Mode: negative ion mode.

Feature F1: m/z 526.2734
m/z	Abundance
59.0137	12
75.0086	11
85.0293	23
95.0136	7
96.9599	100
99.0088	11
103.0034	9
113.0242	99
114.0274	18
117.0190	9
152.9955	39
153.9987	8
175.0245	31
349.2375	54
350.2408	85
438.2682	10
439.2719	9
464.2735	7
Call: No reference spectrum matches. Formula: undetermined. Mass differences fit C6H8O6 to 350.2408. By mass alone: 117.0190 C4H5O4-, 113.0242 C5H5O3-, 103.0034 C3H3O4-, 99.0088 C4H3O3-, 95.0136 C5H3O2-, 85.0293 C4H5O2-, 75.0086 C2H3O3-, 59.0137 C2H3O2-. RT = 5.0 min CE 30.

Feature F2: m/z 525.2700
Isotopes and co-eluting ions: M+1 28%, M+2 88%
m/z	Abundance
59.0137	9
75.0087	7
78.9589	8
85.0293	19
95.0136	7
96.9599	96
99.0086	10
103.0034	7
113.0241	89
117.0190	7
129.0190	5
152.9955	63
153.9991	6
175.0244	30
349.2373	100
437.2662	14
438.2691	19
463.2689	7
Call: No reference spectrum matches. Formula: undetermined. Mass differences fit C6H8O6 to 349.2373. By mass alone: 129.0190 C5H5O4-, 117.0190 C4H5O4-, 113.0241 C5H5O3-, 103.0034 C3H3O4-, 99.0086 C4H3O3-, 95.0136 C5H3O2-, 85.0293 C4H5O2-, 75.0087 C2H3O3-, 59.0137 C2H3O2-. RT = 5.0 min CE 30.

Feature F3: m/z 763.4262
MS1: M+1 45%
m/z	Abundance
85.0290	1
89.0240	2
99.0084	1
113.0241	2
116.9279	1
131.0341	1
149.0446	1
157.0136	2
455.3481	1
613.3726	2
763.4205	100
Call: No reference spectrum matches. Formula: undetermined. By mass alone: 157.0136 C6H5O5-, 113.0241 C5H5O3-, 99.0084 C4H3O3-, 89.0240 C3H5O3-, 85.0290 C4H5O2-. RT = 5.0 min CE 30.

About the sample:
Organism or sample type: Mus musculus
Mass spectrometer: Thermo Orbitrap Exploris 120
Preparation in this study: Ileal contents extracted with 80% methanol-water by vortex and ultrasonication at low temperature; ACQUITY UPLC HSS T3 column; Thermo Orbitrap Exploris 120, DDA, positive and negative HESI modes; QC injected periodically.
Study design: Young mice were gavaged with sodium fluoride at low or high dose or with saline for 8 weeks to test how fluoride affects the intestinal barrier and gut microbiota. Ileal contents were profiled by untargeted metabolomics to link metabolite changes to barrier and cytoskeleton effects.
Sample: dose: 12 mg/kg; strain: C57BL/6J; treatment: sodium fluoride (gavage); time: 8 weeks; material: ileal contents; extract: 80% methanol-water
Study: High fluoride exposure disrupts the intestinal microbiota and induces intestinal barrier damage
